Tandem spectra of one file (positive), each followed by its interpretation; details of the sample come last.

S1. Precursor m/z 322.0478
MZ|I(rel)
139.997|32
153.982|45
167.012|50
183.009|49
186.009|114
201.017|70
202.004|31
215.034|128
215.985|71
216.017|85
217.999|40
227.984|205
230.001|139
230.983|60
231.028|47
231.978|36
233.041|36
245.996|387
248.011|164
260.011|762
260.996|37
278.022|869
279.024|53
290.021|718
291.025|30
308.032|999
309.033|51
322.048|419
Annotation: Neutral losses: CH4O to 290.021. Candidate ion formulas, none certain: C13H12N3O5S+ (92% of fragment height). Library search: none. Retention time: 485 s.

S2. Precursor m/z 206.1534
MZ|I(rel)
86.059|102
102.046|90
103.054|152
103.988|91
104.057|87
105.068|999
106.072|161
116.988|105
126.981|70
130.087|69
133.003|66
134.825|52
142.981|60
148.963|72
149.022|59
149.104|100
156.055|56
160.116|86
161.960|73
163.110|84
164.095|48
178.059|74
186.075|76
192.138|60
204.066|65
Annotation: C13H20NO+; most likely C13H19NO as [M+H]+. No structure assigned. Retention time: 511 s.
Assigned peaks: m/z 86.059 C4H8NO+; m/z 103.054 C8H7+; m/z 105.068 C8H9+; m/z 163.110 C11H15O+; m/z 192.138 C12H18NO+

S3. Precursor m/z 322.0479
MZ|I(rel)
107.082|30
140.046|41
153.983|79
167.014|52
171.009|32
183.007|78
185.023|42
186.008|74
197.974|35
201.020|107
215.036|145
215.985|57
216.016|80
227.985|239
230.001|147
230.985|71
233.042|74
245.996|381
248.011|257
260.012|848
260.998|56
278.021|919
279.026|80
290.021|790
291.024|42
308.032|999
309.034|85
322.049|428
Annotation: Neutral losses: CH4O to 290.021. Candidate ion formulas, none certain: C13H12N3O5S+ (94% of fragment height); C15H13ClNO5+ (94% of fragment height). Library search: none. Retention time: 516 s.

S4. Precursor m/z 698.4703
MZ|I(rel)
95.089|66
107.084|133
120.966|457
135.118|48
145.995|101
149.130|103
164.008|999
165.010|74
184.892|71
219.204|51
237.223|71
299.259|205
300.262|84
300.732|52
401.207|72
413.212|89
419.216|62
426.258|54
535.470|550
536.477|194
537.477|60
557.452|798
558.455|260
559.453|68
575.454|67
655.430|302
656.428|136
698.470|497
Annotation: C36H70NNaO8P+; most likely C36H70NO8P as [M+Na]+. No structure assigned. Likely class: Glycerophospholipids. Retention time: 531 s.
Assigned peaks: m/z 135.118 C10H15+; m/z 164.008 C2H8NNaO4P+; m/z 237.223 C16H29O+; m/z 299.259 C18H35O3+; m/z 557.452 C34H62NaO4+; m/z 655.430 C34H65NaO8P+; m/z 656.428 C33H64NNaO8P+; m/z 698.470 precursor

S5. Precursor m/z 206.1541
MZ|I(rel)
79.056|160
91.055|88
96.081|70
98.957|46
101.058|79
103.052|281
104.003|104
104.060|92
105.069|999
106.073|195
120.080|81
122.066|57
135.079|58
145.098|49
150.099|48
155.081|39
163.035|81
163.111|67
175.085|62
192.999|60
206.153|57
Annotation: Ion formula C13H20NO+; adduct and structure open. A better scan would help confirm this. Retention time: 541 s.
Assigned peaks: m/z 79.056 C6H7+; m/z 91.055 C7H7+; m/z 96.081 C6H10N+; m/z 105.069 C8H9+; m/z 120.080 C8H10N+; m/z 135.079 C9H11O+; m/z 163.111 C11H15O+; m/z 206.153 precursor

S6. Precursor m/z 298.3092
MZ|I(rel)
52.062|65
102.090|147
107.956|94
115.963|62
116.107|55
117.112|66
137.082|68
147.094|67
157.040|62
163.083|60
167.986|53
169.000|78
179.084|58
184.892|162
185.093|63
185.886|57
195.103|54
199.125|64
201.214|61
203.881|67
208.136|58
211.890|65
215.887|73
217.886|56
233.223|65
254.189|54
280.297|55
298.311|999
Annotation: Tentative composition C19H40NO+. A better scan would help confirm this. Retention time: 545 s.

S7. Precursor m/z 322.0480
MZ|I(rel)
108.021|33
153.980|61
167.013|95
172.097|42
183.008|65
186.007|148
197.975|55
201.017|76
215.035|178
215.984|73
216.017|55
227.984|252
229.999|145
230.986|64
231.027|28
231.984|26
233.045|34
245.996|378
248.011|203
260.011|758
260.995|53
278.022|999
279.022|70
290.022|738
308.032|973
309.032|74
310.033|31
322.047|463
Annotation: Neutral losses: CH4O to 290.022. Candidate ion formulas, none certain: C13H12N3O5S+ (97% of fragment height). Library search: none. Retention time: 549 s.

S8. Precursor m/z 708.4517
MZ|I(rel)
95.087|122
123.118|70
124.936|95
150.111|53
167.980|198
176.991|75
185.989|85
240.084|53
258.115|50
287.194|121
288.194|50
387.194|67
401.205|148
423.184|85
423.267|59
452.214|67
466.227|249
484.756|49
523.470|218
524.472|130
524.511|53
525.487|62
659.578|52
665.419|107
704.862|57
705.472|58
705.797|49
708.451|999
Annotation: Fragments with one fitting formula: 150.111 C6H16NO3+, 123.118 C9H15+, 95.087 C7H11+. Formula: undetermined. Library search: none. Retention time: 561 s.

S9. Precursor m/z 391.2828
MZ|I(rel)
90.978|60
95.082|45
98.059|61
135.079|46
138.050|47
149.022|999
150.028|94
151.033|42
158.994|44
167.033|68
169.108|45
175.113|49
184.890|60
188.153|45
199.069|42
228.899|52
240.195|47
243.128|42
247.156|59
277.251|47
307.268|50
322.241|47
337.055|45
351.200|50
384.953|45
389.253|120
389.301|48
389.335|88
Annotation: Tentatively Dioctyl Phthalate, CCCCCCCCOC(=O)c1ccccc1C(=O)OCCCCCCCC or a related isomer (C24H38O4, [M+H]+). Likely class: Benzene and substituted derivatives. Retention time: 571 s.
Assigned peaks: m/z 135.079 C9H11O+; m/z 149.022 C8H5O3+; m/z 167.033 C8H7O4+; m/z 175.113 C12H15O+; m/z 277.251 C19H33O+

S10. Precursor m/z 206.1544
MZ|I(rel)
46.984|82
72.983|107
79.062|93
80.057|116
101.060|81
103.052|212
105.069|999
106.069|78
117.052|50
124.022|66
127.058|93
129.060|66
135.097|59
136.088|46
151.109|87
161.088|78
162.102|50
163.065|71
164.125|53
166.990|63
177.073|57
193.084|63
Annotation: Tentative composition C13H20NO+. Retention time: 574 s.
Assigned peaks: m/z 105.069 C8H9+

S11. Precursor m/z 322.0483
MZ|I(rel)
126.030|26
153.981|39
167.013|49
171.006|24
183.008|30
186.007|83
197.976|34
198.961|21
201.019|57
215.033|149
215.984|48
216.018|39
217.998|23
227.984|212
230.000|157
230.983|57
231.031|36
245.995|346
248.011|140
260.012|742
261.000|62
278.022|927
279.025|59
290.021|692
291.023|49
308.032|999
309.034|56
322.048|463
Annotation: Neutral losses: CH4O to 290.021. Candidate ion formulas, none certain: C13H12N3O5S+ (91% of fragment height). Top candidate: [M+H]+ of C13H11N3O5S. Assuming C13H12N3O5S+: assigned ions: 308.032 C12H10N3O5S+, 290.021 C12H8N3O4S+, 278.022 C11H8N3O4S+, 260.012 C11H6N3O3S+, 248.011 C10H6N3O3S+, 215.033 C12H7O4+. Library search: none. Retention time: 581 s.

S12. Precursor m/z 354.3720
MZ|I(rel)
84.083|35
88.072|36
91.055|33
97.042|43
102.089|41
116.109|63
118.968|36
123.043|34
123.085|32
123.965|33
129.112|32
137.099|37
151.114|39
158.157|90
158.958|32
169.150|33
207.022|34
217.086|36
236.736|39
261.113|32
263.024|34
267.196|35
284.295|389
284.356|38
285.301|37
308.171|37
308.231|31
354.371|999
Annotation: C23H48NO+; most likely C23H47NO as [M+H]+. No structure assigned. Retention time: 596 s.
Ranked candidates for C23H47NO [M+H]+: amylamine-C18:0, CCCCCCCCCCCCCCCCCC(=O)NCCCCC 8%; N-(3-methylbutyl)octadecanamide, CCCCCCCCCCCCCCCCCC(=O)NCCC(C)C 6%; N-undecyldodecanamide, CCCCCCCCCCCNC(=O)CCCCCCCCCCC 5%; none of these 81%
Assigned peaks: m/z 116.109 C6H14NO+; m/z 284.295 C18H38NO+; m/z 354.371 precursor

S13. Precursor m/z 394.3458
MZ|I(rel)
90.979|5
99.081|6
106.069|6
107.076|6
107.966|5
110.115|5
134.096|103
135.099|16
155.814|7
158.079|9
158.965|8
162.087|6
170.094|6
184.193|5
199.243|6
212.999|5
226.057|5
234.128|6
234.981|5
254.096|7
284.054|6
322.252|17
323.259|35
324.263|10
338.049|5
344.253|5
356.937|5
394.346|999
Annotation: Tentatively DODPA, CC(C)(C)CC(C)(C)c1ccc(Nc2ccc(C(C)(C)CC(C)(C)C)cc2)cc1 or a related isomer (C28H43N, [M+H]+). A better scan would help confirm this. Retention time: 609 s.
Ranked candidates for C28H43N [M+H]+: DODPA, CC(C)(C)CC(C)(C)c1ccc(Nc2ccc(C(C)(C)CC(C)(C)C)cc2)cc1 30%; CCCCCC(C)(C)c1ccc(Nc2ccc(C(C)(C)CCCCC)cc2)cc1 3%; none of these 67%
Assigned peaks: m/z 134.096 C9H12N+; m/z 199.243 C14H31+; m/z 322.252 C23H32N+; m/z 394.346 precursor

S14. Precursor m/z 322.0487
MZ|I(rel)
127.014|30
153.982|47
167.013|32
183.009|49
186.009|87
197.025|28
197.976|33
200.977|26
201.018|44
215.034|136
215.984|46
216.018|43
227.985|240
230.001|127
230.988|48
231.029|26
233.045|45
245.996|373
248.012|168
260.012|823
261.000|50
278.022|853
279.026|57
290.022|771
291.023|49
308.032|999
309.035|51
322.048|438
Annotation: Neutral losses: CH4O to 290.022. Candidate ion formulas, none certain: C13H12N3O5S+ (92% of fragment height). Top candidate: [M+H]+ of C13H11N3O5S. Assuming C13H12N3O5S+: peaks explained: 308.032 C12H10N3O5S+, 290.022 C12H8N3O4S+, 278.022 C11H8N3O4S+, 260.012 C11H6N3O3S+, 248.012 C10H6N3O3S+, 233.045 C12H9O5+, 215.034 C12H7O4+, 153.982 C2H4NO5S+. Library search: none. Retention time: 612 s.

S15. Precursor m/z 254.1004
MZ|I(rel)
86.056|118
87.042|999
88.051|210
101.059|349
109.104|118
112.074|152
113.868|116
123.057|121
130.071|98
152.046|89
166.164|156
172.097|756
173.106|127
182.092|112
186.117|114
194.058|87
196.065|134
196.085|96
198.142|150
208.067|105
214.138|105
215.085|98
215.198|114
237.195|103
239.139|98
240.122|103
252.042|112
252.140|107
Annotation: Tentative composition C10H17NNaO5+. A better scan would help confirm this. Retention time: 618 s.

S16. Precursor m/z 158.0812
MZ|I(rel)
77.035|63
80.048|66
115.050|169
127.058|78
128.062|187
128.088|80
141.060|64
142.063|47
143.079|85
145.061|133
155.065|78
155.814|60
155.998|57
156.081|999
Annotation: Tentative composition C7H12NO3+. A better scan would help confirm this. Much of the strong signal is not assigned to this ion. Retention time: 625 s.

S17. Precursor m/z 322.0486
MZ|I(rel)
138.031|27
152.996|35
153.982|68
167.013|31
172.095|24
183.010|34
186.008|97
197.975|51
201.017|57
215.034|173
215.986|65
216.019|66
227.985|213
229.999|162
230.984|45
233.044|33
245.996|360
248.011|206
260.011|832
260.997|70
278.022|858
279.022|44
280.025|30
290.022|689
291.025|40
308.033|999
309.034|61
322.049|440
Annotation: Neutral losses: CH4O to 290.022. Candidate ion formulas, none certain: C13H12N3O5S+ (95% of fragment height). Top candidate: [M+H]+ of C13H11N3O5S. Assuming C13H12N3O5S+: main product ions: 308.033 C12H10N3O5S+, 290.022 C12H8N3O4S+, 278.022 C11H8N3O4S+, 260.011 C11H6N3O3S+, 248.011 C10H6N3O3S+, 215.034 C12H7O4+, 153.982 C2H4NO5S+. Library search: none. Retention time: 644 s.

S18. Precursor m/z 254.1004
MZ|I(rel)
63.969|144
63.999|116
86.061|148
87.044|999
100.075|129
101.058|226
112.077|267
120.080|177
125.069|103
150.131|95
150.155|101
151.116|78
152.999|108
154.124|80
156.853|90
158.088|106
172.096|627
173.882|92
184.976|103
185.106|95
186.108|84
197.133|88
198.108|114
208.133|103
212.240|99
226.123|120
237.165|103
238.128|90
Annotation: C10H17NNaO5+; most likely C10H17NO5 as [M+Na]+. No structure assigned. Likely class: Carboxylic acids and derivatives. A better scan would help confirm this. Retention time: 650 s.
Ranked candidates for C10H17NO5 [M+Na]+: 2-[acetyl(2-acetyloxyethyl)amino]ethyl acetate, CC(=O)OCCN(CCOC(C)=O)C(C)=O 37%; none of these 63%
Assigned peaks: m/z 86.061 C4H8NO+; m/z 87.044 C4H7O2+; m/z 100.075 C5H10NO+; m/z 101.058 C5H9O2+; m/z 112.077 C6H10NO+; m/z 198.108 C8H17NNaO3+

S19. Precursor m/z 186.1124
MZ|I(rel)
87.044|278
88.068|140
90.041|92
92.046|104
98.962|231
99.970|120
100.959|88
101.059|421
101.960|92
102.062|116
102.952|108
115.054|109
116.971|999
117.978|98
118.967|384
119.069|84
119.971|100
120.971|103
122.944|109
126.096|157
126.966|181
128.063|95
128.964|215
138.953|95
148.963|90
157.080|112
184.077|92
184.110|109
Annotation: Tentative composition C9H16NO3+. The call may need more than this one scan. Much of the strong signal is not assigned to this ion. Retention time: 653 s.

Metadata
Source given for the study: environmental samples
MS platform: maXis
Preparation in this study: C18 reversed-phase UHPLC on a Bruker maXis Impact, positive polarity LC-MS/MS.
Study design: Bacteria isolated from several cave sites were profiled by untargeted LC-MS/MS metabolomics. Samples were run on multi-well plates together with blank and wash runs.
This injection: setting: cave; material: bacterial isolate
Title: Cave Bacteria Metabolic Profiling
Tags: Cave Bacteria
